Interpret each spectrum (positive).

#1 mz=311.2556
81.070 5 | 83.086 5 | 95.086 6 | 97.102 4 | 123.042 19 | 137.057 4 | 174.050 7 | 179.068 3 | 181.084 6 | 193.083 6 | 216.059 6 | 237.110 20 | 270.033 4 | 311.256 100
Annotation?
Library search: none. No formula scored well. Fragments with one fitting formula: 97.102 C7H13+, 95.086 C7H11+, 83.086 C6H11+, 81.070 C6H9+. Eluted at 802 s.

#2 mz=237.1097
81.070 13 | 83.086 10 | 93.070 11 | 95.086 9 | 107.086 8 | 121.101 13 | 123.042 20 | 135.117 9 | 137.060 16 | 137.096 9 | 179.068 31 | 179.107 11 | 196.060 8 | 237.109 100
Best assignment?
Tentative composition C11H18NaO4+. Eluted at 802 s.
Annotated peaks: m/z 81.070 C6H9+ loss of C5H9NaO4; m/z 83.086 C6H11+ loss of C5H7NaO4; m/z 93.070 C7H9+ loss of C4H9NaO4; m/z 95.086 C7H11+ loss of C4H7NaO4; m/z 107.086 C8H11+ loss of C3H7NaO4; m/z 121.101 C9H13+ loss of C2H5NaO4; m/z 123.042 C5H8NaO2+ loss of C6H10O2; m/z 135.117 C10H15+ loss of CH3NaO4; m/z 137.060 C8H9O2+ loss of C3H9NaO2; m/z 137.096 C9H13O+ loss of C2H5NaO3; m/z 179.068 C8H12NaO3+ loss of C3H6O; m/z 179.107 C11H15O2+ loss of H3NaO2; m/z 237.109 C11H18NaO4+ precursor

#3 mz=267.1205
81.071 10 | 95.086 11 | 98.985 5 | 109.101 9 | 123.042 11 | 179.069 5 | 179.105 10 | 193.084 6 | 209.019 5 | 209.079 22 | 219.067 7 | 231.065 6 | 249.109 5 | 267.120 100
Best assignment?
Tentative composition C12H20NaO5+. Eluted at 803 s.
Annotated peaks: m/z 81.071 C6H9+ loss of C6H11NaO5; m/z 95.086 C7H11+ loss of C5H9NaO5; m/z 109.101 C8H13+ loss of C4H7NaO5; m/z 123.042 C5H8NaO2+ loss of C7H12O3; m/z 179.069 C8H12NaO3+ loss of C4H8O2; m/z 179.105 C9H16NaO2+ loss of C3H4O3; m/z 193.084 C9H14NaO3+ loss of C3H6O2; m/z 209.079 C9H14NaO4+ loss of C3H6O; m/z 267.120 C12H20NaO5+ precursor

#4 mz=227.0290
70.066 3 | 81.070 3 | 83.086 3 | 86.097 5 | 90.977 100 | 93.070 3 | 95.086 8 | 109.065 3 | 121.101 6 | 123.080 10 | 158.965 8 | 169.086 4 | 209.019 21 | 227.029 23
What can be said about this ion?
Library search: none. Candidate ion formulas, none certain: C10H12O2PS+, score 0.21. Neutral losses: H2O to 209.019. Eluted at 803 s.

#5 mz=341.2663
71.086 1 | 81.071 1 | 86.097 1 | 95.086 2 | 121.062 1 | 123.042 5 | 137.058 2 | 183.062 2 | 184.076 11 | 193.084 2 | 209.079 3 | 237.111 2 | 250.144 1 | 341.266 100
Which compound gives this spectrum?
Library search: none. No formula scored well. Fragments with one fitting formula: 95.086 C7H11+, 86.097 C5H12N+, 81.071 C6H9+, 71.086 C5H11+. Eluted at 806 s.

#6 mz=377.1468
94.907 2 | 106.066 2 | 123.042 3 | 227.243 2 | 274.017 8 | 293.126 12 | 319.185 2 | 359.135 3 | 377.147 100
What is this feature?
Tentative composition C20H22N2NaO4+. Eluted at 807 s.

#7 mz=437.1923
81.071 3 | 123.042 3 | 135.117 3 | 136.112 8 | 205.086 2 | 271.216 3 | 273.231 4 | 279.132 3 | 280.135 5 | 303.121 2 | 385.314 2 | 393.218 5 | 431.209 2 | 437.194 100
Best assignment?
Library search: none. No formula scored well. Fragments with one fitting formula: 136.112 C9H14N+, 135.117 C10H15+, 81.071 C6H9+. Eluted at 809 s.

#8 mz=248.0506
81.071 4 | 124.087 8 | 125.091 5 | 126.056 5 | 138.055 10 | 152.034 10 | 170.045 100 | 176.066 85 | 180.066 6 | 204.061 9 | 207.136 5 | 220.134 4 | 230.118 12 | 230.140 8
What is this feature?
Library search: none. No formula scored well. Eluted at 809 s.

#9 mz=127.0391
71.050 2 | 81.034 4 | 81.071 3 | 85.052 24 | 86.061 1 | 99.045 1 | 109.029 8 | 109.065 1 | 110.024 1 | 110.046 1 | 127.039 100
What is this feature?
Ion formula C6H7O3+; adduct and structure open. Eluted at 810 s.

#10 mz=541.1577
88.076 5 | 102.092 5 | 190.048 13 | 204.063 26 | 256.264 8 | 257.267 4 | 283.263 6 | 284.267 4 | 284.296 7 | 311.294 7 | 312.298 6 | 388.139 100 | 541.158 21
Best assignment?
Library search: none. Candidate ion formulas, none certain: C28H26N2NaO8+, score 0.54. Top candidate: [M+Na]+ of C28H26N2O8. If C28H26N2NaO8+: fragments: 388.139 C20H22NO7+, 204.063 C9H11NNaO3+, 190.048 C8H9NNaO3+, 102.092 C5H12NO+, 88.076 C4H10NO+. Eluted at 811 s.

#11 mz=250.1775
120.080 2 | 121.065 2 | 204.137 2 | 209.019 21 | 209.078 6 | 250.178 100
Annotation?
Tentative composition C13H25NNaO2+. This ion alone may not settle the call. Eluted at 812 s.

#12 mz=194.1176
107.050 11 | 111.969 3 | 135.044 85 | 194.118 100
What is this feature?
Tentatively (4-carboxyphenyl)methyl-trimethylazanium, C[N+](C)(C)Cc1ccc(C(=O)O)cc1 or a related isomer (C11H16NO2, [M]+). Eluted at 812 s.
Structure candidates for C11H16NO2 [M]+, most likely first: (4-carboxyphenyl)methyl-trimethylazanium, C[N+](C)(C)Cc1ccc(C(=O)O)cc1 0.49; (3-carboxyphenyl)methyl-trimethylazanium, C[N+](C)(C)Cc1cccc(C(=O)O)c1 0.06; not listed 0.45
Annotated peaks: m/z 107.050 C7H7O+ loss of C4H9NO; m/z 135.044 C8H7O2+ loss of C3H9N; m/z 194.118 C11H16NO2+ precursor

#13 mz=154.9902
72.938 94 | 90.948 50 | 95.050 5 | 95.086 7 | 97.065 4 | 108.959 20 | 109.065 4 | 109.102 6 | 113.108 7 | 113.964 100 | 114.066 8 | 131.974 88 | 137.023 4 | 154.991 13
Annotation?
Reads as inorganic or metal-containing ion. Eluted at 812 s.

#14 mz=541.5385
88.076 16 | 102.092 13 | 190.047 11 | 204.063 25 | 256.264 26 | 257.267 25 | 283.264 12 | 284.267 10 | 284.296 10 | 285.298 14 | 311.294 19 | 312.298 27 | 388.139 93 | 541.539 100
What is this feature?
Ion formula C34H70NO3+; adduct and structure open. The selected precursor is its M+1 isotope peak. Eluted at 813 s.

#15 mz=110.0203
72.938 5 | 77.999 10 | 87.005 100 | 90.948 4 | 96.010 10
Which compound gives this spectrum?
Reads as magnesium adduct ion (MgC2H4N3O+). A better scan would help confirm this. Eluted at 814 s.

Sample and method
Sample origin: Streptomyces cattleya
Acquired on: Q Exactive
Genotype: wild type
Medium: R5A
Extract: PBS
Data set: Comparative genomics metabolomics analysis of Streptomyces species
